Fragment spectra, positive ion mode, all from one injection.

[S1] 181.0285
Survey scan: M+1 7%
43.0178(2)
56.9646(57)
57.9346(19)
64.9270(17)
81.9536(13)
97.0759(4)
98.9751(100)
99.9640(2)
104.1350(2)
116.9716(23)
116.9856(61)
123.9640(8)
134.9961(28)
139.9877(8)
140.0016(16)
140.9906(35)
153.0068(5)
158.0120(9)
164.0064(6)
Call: Likely inorganic or metal-containing ion. Eluted at 610 s. Energy setting: 35.

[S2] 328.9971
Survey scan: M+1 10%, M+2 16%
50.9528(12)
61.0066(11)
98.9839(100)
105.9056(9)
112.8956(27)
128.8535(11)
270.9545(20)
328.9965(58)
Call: Likely inorganic or metal-containing ion. Eluted at 611 s. Energy setting: 35.

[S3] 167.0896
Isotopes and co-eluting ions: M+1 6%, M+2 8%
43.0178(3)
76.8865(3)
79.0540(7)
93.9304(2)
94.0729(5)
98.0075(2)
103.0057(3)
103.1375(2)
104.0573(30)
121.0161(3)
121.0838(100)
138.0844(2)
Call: Losses from the precursor: CH2O2 to 121.0838. Small ions: 79.0540 C6H7+. Eluted at 611 s. Energy setting: 35.

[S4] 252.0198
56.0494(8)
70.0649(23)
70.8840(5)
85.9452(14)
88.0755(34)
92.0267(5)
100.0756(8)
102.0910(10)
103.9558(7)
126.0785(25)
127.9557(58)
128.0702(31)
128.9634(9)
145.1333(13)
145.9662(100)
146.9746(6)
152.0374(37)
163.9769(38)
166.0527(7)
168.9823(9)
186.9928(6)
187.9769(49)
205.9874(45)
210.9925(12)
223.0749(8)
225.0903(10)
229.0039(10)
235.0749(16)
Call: Probably not a sample metabolite as such: iron adduct ion, FeC9H12N2O3+. Eluted at 612 s. Energy setting: 35.

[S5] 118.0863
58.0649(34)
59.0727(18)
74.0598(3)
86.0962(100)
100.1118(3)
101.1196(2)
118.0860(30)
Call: Ion formula C5H12NO2+; adduct and structure open. The spectrum may be mixed. Eluted at 612 s. Energy setting: 35.

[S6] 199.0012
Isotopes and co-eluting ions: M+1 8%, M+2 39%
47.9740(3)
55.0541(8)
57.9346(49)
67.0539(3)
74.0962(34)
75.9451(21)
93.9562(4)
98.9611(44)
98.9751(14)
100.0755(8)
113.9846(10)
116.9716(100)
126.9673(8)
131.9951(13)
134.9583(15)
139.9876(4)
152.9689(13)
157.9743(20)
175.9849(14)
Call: Likely inorganic or metal-containing ion. Eluted at 612 s. Energy setting: 35.

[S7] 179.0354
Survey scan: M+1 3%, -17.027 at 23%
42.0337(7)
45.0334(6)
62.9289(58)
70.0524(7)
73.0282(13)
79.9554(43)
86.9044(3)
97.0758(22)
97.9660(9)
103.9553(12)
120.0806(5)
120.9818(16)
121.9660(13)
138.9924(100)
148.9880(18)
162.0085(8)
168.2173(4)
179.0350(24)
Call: Small ions: 73.0282 C3H5O2+, 45.0334 C2H5O+. Eluted at 613 s. Energy setting: 35.

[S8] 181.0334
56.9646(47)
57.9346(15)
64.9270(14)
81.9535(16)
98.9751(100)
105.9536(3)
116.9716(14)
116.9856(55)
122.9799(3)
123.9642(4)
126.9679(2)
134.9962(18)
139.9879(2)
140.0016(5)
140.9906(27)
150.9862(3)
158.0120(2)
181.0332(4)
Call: Likely inorganic or metal-containing ion. The spectrum may be mixed. Eluted at 613 s. Energy setting: 35.

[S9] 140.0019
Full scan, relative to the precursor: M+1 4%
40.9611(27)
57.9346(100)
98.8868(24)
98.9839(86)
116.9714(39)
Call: Likely inorganic or metal-containing ion. Eluted at 613 s. Energy setting: 35.

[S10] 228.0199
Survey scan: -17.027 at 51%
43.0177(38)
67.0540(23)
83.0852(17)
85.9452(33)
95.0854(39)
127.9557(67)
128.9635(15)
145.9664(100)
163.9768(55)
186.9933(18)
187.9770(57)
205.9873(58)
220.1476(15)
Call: Not annotated. Eluted at 613 s. Energy setting: 35.

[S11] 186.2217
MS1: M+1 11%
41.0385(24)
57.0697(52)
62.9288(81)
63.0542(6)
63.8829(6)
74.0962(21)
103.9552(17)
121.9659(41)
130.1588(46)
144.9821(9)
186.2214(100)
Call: Ion formula C12H28N+; adduct and structure open. Eluted at 613 s. Energy setting: 35.

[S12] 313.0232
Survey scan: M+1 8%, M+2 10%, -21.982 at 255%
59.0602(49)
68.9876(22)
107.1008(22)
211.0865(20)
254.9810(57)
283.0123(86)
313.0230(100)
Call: Losses from the precursor: CH2O to 283.0123. Small ions: 59.0602 C2H7N2+. Eluted at 614 s. Energy setting: 35.

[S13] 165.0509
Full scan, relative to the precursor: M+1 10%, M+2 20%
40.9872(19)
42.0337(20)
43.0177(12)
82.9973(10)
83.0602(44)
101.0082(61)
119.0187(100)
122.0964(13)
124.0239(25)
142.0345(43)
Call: Probably not a sample metabolite as such: magnesium adduct ion, MgC6H9N2O2+. Eluted at 614 s. Energy setting: 35.

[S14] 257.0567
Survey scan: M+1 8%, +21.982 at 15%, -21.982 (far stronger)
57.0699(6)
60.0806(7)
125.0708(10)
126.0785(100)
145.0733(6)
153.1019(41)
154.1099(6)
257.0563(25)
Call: Small ions: 57.0699 C4H9+. Eluted at 614 s. Energy setting: 35.

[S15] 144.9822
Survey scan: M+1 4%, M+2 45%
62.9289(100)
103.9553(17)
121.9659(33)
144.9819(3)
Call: Likely inorganic or metal-containing ion. Eluted at 614 s. Energy setting: 35.

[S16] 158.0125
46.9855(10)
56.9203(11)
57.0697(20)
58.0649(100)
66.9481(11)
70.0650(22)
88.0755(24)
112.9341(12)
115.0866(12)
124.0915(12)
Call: Unassigned. The spectrum may be mixed. Eluted at 614 s. Energy setting: 35.

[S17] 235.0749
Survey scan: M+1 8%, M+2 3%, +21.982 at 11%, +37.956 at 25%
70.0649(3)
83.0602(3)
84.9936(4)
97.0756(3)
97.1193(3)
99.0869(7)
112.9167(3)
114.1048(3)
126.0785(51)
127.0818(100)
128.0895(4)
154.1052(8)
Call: Ion formula C8H15N2O4S+; adduct and structure open. Another ion of the same compound would help confirm this. Some main peaks are unassigned, so the spectrum may be mixed. Eluted at 615 s. Energy setting: 35.

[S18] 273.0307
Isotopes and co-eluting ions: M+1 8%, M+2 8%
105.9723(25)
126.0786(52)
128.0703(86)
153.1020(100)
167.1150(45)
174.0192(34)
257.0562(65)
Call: No confident match or formula. Eluted at 615 s. Energy setting: 35.

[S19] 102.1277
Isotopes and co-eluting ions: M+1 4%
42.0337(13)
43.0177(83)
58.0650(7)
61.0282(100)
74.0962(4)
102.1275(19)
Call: Ion formula C6H16N+; adduct and structure open. Some main peaks are unassigned, so the spectrum may be mixed. Eluted at 615 s. Energy setting: 35.

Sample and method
Organism: Homo sapiens
Acquired on: Thermo Orbitrap Fusion Lumos Tribrid
Run details: health: leukemia, short-term responder to CD19 CAR T therapy; material: CAR-T cells; treatment: untreated control; method: HILIC positive mode; outcome: Short term responders
Project: Immunometabolism determinants of enhanced antileukemic activity upon rapamycin mediated mTOR inhibition in CAR-T cells of short-term responder leukemia patients receiving CD19 CAR T cell therapy
Accession: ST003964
